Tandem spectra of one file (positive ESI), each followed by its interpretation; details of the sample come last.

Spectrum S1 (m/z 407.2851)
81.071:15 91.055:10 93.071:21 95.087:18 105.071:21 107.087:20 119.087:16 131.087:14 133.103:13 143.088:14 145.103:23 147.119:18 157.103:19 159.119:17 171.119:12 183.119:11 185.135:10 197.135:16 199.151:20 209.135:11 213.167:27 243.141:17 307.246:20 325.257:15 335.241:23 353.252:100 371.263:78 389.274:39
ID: Losses from the precursor: H2O to 389.274, 2 H2O to 371.263, 3 H2O to 353.252. No formula scored well. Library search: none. Observed at 357 s.

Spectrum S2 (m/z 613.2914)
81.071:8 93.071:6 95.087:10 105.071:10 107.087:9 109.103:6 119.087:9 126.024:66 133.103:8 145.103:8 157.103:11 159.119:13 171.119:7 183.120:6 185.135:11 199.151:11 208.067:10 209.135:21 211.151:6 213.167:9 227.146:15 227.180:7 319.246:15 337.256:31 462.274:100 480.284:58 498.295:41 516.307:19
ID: No formula scored well. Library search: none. Observed at 358 s.

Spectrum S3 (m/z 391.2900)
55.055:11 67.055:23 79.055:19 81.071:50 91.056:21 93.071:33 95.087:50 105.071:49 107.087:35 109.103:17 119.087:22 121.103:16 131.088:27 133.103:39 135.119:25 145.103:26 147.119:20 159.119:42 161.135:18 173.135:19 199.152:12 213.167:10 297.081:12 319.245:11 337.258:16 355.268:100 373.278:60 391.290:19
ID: Losses from the precursor: H2O to 373.278, 2 H2O to 355.268, 3 H2O to 337.258. No formula scored well. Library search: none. Observed at 359 s.

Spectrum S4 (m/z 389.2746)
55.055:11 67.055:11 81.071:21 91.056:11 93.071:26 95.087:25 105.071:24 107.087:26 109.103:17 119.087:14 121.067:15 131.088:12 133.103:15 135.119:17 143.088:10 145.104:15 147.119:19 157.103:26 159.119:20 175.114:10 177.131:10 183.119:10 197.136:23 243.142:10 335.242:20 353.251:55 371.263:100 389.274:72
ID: Losses from the precursor: H2O to 371.263, 3 H2O to 335.242. No formula scored well. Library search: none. Observed at 361 s.

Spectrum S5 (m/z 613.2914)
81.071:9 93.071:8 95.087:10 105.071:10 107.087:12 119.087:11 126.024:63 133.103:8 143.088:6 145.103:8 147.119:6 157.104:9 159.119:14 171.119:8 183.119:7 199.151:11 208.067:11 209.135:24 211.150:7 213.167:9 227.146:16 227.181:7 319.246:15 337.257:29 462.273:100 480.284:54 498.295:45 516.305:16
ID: No formula scored well. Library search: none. Observed at 362 s.

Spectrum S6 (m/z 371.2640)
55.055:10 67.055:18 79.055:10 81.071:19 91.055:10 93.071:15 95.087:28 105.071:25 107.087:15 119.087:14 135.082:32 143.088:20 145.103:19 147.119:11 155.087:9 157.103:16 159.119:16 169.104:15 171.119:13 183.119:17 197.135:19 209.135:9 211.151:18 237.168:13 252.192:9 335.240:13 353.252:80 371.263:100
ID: Ion formula probably C20H36NO5+. The selected precursor is its M+1 isotope peak. Observed at 363 s.

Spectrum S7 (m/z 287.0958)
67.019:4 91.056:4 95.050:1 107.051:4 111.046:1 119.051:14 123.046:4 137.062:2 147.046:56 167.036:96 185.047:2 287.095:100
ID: Formula candidates: C14H15N4OS+ 0.47. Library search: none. Observed at 364 s.

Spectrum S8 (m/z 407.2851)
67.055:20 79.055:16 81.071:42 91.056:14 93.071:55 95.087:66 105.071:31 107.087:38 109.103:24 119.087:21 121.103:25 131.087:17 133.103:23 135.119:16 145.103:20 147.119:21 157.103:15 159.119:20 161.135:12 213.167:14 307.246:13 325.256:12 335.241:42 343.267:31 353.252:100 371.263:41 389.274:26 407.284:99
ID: Losses from the precursor: H2O to 389.274, 2 H2O to 371.263, 3 H2O to 353.252. No formula scored well. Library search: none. Observed at 365 s.

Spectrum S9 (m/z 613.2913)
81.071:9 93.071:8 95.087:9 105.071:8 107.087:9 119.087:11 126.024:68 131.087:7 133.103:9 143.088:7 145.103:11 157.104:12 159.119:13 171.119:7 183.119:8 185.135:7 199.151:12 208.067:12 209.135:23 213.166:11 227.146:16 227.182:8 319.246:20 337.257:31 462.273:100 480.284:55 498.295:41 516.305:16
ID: No formula scored well. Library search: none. Observed at 366 s.

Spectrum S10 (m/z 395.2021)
79.055:7 91.055:4 95.051:3 95.087:3 98.986:3 107.051:63 110.061:4 124.078:4 134.062:6 147.119:4 152.073:5[C5H14NO2S+] 174.092:3 188.109:4 198.095:8[C10H16NOS+] 201.142:7[C10H21N2S+] 212.110:9[C11H18NOS+] 214.111:5 226.126:7[C12H20NOS+] 229.137:58[C11H21N2OS+] 244.138:3 259.113:3 271.123:17[C13H21NO3S+•] 271.148:7[C13H23N2O2S+] 272.132:9[C13H22NO3S+] 273.127:8[C12H21N2O3S+] 288.150:11 289.159:100[C13H25N2O3S+] 395.201:100[C20H31N2O4S+ (precursor)]
ID: Ion formula probably C20H31N2O4S+. Observed at 367 s.

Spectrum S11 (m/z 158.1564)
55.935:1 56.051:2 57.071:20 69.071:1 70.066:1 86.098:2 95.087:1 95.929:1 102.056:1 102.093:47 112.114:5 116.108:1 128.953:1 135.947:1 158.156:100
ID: Losses from the precursor: C2H6O to 112.114, C4H8 to 102.093. No formula scored well. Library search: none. Observed at 367 s.

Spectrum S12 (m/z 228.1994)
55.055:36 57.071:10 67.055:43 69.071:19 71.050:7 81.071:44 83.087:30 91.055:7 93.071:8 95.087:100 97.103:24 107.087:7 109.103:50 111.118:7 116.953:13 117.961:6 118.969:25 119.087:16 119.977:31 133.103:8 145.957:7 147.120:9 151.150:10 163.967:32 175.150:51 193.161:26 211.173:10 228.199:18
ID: Losses from the precursor: NH3 to 211.173, H2O + NH3 to 193.161. No formula scored well. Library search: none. Observed at 367 s.

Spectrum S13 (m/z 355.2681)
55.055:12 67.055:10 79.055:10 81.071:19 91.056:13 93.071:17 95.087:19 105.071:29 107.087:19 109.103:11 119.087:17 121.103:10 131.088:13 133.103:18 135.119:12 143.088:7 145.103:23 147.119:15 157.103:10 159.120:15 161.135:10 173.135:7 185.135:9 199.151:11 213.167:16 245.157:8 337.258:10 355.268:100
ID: Losses from the precursor: H2O to 337.258. No formula scored well. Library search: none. Observed at 369 s.

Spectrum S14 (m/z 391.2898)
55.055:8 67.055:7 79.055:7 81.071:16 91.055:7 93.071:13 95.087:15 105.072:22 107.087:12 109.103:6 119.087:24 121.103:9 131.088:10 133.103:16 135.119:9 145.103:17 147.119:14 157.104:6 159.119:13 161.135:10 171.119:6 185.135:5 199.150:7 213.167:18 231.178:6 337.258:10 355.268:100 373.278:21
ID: Losses from the precursor: H2O to 373.278, 2 H2O to 355.268. No formula scored well. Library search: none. Observed at 373 s.

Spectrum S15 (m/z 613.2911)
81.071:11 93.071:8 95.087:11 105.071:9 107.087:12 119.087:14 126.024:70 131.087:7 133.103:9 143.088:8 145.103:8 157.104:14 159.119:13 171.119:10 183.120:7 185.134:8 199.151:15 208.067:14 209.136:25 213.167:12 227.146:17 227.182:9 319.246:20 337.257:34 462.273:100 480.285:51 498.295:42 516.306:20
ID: No formula scored well. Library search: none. Observed at 373 s.

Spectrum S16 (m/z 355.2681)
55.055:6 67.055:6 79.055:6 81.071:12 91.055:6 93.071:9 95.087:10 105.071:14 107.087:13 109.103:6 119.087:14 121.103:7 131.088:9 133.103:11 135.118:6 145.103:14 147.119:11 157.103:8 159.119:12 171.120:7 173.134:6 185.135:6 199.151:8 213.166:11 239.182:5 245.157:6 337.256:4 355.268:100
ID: Losses from the precursor: H2O to 337.256. No formula scored well. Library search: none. Observed at 373 s.

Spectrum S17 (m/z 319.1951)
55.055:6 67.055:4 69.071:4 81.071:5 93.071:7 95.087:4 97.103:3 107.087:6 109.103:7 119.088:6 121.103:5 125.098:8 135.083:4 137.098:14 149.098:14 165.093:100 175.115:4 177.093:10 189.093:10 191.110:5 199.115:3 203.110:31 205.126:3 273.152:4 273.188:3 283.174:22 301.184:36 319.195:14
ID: Losses from the precursor: H2O to 301.184, 2 H2O to 283.174. No formula scored well. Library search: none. Observed at 373 s.

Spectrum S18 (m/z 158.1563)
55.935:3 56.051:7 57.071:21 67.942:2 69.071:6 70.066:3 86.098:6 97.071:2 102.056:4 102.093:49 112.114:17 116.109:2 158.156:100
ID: Losses from the precursor: C2H6O to 112.114, C4H8 to 102.093. No formula scored well. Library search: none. Observed at 375 s.

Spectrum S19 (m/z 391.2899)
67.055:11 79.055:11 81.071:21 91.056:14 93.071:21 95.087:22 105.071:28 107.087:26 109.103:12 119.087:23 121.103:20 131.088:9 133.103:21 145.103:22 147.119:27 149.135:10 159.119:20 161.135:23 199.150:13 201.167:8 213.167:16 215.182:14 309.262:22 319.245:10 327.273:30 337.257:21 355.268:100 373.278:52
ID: Losses from the precursor: H2O to 373.278, 2 H2O to 355.268, 3 H2O to 337.257, CH2O2 + H2O to 327.273. No formula scored well. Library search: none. Observed at 376 s.

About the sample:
Sample origin: Mus musculus
Mass spectrometer: Q Exactive
Title: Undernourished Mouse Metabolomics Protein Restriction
